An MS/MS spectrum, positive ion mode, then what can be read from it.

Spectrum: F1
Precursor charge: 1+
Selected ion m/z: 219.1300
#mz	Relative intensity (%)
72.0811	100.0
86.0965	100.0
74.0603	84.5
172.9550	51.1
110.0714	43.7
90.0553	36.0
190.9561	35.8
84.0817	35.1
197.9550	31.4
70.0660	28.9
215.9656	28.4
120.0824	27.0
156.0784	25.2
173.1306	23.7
Low-mass fragments fit 84.0817 C5H10N+, 70.0660 C4H8N+. Retention time: 1.4 min.

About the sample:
Species: Mus musculus
Mass spectrometer: Q Exactive
This injection: time: age 13.5 weeks; genotype: Ldlr knockout; method: RPLC positive mode Q Exactive; treatment: intermittent hypoxia and hypercapnia; health: obstructive sleep apnea model; material: feces; medium: high-fat diet
Dataset: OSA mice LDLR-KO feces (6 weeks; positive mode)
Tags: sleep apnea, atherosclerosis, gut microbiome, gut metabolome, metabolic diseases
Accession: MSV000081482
